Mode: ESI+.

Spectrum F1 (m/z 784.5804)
86.100 2
104.110 20
146.983 5
184.074 100
185.080 5
429.743 2
459.251 10
482.734 4
483.242 3
496.345 3
515.306 3
518.317 8
519.318 4
521.338 2
599.506 5 "C39H67O4+"
600.534 3
721.508 2
722.553 2
723.480 5
724.501 4
780.564 2
781.543 4
782.580 4
784.587 10
-> Likely the lipid PC 36:3 (C44H82NO8P, [M+H]+). Confidence 0.80. Elutes at 6.5 min.

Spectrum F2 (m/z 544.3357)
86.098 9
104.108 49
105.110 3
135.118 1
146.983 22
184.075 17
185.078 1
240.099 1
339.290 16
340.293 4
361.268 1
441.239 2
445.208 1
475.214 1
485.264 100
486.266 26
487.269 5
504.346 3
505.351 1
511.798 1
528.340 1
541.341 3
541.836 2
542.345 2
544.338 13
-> The ion is C26H52NNaO7P+. Elutes at 6.6 min.

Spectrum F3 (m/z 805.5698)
146.981 15 "C3HNO6+•"
184.075 100
623.505 8
625.520 21
747.490 26
748.491 14
748.542 9
749.511 88 "C38H74N2O10P+ (C4H8 lost)"
750.500 21
751.520 9
801.708 8
-> The ion is C42H82N2O10P+. Class: Glycerophospholipids. Confidence 0.94. Elutes at 7.9 min.

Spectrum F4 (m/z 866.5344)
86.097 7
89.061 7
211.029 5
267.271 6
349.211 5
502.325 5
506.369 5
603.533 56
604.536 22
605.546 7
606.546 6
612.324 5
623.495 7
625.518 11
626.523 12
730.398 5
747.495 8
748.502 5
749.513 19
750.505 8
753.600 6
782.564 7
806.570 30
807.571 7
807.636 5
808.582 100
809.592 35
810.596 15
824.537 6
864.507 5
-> Small ions: 89.061 C4H9O2+, 86.097 C5H12N+. No confident formula. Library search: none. Elutes at 8.0 min.

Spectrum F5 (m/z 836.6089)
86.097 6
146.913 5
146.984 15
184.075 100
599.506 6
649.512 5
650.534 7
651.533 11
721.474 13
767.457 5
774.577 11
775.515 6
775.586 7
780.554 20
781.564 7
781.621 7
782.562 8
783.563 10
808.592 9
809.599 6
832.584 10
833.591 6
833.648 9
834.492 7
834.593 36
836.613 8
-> Losses from the precursor: C4H8 to 780.554. Small ions: 86.097 C5H12N+. No confident formula. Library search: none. Elutes at 8.0 min.

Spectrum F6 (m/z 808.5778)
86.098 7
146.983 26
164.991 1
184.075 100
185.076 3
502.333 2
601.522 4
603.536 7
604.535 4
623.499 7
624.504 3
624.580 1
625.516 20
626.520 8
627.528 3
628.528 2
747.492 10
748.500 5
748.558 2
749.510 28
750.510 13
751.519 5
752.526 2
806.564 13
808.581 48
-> Ion formula probably C46H81NO8P+. What was isolated is the M+2 isotope of that ion. Confidence 0.52. Elutes at 8.1 min.

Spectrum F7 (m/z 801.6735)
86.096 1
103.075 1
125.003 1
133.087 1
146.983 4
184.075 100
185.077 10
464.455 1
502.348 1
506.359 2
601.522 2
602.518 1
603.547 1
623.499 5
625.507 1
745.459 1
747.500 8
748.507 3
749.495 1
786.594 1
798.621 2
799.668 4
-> Likely the lipid SM 41:2;O2 (C46H91N2O6P, [M+H]+). What was isolated is the M+2 isotope of that ion. Confidence 0.80. Elutes at 8.3 min.

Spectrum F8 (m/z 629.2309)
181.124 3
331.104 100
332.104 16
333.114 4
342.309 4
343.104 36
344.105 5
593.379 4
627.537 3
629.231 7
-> Ranked ion formulas (unconfirmed): C29H38N2NaO12+ (83% of fragment height). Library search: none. Elutes at 8.9 min.

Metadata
Sample origin: Homo sapiens
MS platform: maXis
Study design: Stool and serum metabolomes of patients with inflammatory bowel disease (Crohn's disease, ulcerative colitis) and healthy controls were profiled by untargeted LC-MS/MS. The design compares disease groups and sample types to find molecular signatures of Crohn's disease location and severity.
Material: blood serum
Clinical group: inflammatory bowel disease
Study: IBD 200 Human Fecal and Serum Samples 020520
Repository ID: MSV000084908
